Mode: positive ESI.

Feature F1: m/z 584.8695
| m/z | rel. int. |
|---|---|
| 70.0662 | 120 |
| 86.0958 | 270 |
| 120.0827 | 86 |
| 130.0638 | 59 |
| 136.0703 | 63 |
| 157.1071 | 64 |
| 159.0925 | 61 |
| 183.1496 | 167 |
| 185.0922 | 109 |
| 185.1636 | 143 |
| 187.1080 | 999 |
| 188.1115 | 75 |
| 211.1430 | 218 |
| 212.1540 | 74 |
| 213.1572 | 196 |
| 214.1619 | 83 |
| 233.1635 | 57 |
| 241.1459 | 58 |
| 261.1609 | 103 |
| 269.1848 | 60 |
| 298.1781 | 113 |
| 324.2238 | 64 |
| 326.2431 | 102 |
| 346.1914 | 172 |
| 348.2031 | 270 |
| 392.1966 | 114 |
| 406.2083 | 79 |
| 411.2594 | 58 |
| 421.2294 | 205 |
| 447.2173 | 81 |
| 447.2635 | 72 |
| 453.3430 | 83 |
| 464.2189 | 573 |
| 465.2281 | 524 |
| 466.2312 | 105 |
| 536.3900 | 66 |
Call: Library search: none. No formula scored well. Fragments with one fitting formula: 86.0958 C5H12N+, 70.0662 C4H8N+. Commonly read as 86.0958 (leucine or isoleucine immonium), though other structures fit. Retention 4.9 min.

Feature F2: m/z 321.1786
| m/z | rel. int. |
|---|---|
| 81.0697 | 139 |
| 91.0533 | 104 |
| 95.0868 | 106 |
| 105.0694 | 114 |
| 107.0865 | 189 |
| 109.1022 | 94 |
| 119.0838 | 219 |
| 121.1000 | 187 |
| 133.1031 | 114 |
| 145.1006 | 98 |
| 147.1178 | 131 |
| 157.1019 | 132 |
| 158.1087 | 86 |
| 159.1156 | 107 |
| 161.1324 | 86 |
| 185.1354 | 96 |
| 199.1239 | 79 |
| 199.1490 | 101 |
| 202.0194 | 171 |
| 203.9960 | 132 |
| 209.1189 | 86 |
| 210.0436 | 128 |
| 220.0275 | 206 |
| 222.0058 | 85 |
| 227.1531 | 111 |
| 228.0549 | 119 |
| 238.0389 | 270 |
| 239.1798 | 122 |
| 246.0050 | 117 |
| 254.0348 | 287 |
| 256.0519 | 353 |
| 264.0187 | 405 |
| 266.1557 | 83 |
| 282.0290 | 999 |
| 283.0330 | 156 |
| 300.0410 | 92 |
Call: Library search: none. No formula scored well. Fragments with one fitting formula: 161.1324 C12H17+, 145.1006 C11H13+, 107.0865 C8H11+, 105.0694 C8H9+, 81.0697 C6H9+. Retention 6.1 min.

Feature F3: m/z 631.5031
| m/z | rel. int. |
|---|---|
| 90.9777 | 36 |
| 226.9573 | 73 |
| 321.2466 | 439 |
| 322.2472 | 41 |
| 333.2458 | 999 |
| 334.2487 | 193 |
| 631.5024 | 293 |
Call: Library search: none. Candidate ion formulas, none certain: C38H67N2O5+, score 0.08. Retention 9.4 min.

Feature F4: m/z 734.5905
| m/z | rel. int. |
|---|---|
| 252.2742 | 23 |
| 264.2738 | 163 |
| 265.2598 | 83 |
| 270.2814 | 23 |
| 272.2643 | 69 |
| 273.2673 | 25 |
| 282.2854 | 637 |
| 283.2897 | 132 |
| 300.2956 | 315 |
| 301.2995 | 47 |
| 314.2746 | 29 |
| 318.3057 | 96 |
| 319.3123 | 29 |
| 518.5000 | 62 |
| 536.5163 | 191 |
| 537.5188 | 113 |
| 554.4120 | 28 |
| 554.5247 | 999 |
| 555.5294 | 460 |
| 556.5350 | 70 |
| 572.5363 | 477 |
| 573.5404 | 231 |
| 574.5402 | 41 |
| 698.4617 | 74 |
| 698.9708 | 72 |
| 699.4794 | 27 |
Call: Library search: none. No formula scored well. Neutral losses: C6H10O5 to 572.5363, C6H12O6 to 554.5247. Retention 9.5 min.

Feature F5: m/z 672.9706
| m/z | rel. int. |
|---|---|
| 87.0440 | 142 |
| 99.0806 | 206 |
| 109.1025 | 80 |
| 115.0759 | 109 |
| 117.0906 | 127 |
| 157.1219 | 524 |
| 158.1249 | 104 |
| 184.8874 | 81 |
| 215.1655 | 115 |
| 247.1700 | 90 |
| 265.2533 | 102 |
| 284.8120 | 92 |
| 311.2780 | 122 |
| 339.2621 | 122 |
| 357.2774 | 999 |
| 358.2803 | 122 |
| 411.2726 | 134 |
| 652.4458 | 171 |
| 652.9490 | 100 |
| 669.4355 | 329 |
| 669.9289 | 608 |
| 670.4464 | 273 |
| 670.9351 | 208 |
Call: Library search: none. No formula scored well. Fragments with one fitting formula: 115.0759 C6H11O2+, 87.0440 C4H7O2+. Retention 10.0 min.

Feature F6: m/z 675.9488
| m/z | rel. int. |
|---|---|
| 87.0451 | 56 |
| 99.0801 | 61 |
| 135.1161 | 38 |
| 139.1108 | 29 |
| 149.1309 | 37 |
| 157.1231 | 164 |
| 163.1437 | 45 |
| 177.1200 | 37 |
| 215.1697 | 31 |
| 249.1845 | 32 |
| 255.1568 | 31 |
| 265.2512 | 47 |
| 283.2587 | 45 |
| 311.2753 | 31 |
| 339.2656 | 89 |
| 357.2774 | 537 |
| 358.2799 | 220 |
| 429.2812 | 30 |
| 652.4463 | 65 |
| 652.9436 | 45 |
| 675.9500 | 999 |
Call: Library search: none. No formula scored well. Fragments with one fitting formula: 157.1231 C9H17O2+, 135.1161 C10H15+. Retention 10.0 min.

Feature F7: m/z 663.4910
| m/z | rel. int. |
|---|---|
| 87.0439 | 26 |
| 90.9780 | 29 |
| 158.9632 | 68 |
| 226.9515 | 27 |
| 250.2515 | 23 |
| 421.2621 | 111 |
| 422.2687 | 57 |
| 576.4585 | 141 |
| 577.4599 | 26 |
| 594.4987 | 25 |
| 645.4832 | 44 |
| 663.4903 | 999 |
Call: Tentative composition C36H68N2NaO7+. The call may need more than this one scan. Retention 10.3 min.

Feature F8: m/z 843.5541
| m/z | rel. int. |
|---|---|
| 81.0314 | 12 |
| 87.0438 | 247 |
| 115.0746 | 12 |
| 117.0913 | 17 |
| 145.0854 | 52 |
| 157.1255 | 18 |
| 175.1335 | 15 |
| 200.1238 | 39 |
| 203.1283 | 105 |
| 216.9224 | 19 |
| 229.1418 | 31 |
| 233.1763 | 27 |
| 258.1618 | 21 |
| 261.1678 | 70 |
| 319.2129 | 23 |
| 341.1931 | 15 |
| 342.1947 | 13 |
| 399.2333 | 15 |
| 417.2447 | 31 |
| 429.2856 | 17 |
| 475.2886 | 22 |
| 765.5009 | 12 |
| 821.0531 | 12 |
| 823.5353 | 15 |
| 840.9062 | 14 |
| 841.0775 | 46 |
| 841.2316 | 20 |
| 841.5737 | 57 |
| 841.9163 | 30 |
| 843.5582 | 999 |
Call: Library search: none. No formula scored well. Fragments with one fitting formula: 117.0913 C6H13O2+, 87.0438 C4H7O2+. Retention 10.4 min.

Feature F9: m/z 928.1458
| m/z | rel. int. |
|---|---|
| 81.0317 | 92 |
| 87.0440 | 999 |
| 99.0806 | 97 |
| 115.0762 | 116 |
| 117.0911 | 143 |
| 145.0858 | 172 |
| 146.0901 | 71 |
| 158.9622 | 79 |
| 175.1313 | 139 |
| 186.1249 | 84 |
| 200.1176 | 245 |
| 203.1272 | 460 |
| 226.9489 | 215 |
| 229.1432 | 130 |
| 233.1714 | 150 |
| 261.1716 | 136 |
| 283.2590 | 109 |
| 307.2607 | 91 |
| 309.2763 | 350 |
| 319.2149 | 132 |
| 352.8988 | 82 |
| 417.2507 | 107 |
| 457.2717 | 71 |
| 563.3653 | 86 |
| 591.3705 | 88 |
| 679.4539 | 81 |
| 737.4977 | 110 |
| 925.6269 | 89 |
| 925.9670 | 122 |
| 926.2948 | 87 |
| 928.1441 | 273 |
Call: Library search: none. No formula scored well. Fragments with one fitting formula: 115.0762 C6H11O2+, 87.0440 C4H7O2+. Retention 11.0 min.

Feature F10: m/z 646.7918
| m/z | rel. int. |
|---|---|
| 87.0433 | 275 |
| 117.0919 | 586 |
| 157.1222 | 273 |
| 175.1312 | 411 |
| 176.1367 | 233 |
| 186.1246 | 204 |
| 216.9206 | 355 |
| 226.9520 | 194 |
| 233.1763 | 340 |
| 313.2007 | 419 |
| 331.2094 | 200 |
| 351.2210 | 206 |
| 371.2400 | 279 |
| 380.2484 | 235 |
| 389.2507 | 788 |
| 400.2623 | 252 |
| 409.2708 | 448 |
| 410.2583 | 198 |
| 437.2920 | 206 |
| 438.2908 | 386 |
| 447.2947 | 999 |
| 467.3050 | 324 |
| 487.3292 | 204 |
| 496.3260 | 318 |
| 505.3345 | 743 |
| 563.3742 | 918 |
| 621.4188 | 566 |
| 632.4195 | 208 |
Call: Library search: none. No formula scored well. Fragments with one fitting formula: 117.0919 C6H13O2+, 87.0433 C4H7O2+. Retention 11.2 min.

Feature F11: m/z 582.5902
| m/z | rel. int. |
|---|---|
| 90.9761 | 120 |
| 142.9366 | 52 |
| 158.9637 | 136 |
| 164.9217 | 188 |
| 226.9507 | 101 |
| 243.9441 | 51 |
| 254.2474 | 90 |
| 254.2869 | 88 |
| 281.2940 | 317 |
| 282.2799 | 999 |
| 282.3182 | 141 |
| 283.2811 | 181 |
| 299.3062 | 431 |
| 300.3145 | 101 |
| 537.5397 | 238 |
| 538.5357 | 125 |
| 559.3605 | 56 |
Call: [M+NH4]+ of C36H72N2O2; probably N-[2-(hexadecanoylamino)ethyl]octadecanamide, CCCCCCCCCCCCCCCCCC(=O)NCCNC(=O)CCCCCCCCCCCCCCC or a near isomer. Estimated probability 0.71. Retention 11.6 min.
Annotated peaks: 254.2474 C16H32NO+; 281.2940 C18H37N2+; 282.2799 C18H36NO+; 299.3062 C18H39N2O+
Structure candidates for C36H72N2O2 [M+NH4]+, most likely first: 0.71 N-[2-(hexadecanoylamino)ethyl]octadecanamide, CCCCCCCCCCCCCCCCCC(=O)NCCNC(=O)CCCCCCCCCCCCCCC; 0.29 not listed

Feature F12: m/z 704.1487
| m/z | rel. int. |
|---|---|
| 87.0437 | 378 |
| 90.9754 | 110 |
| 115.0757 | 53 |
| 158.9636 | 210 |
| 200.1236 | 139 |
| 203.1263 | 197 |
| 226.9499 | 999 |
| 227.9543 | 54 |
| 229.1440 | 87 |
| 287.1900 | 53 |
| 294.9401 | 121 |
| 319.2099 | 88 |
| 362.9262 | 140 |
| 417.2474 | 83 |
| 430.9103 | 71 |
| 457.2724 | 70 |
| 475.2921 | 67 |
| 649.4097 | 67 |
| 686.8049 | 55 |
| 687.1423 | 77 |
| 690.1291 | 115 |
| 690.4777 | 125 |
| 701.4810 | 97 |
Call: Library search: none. No formula scored well. Fragments with one fitting formula: 115.0757 C6H11O2+, 87.0437 C4H7O2+. Retention 12.0 min.

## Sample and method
Sample origin: Mus musculus
Instrument: maXis
Preparation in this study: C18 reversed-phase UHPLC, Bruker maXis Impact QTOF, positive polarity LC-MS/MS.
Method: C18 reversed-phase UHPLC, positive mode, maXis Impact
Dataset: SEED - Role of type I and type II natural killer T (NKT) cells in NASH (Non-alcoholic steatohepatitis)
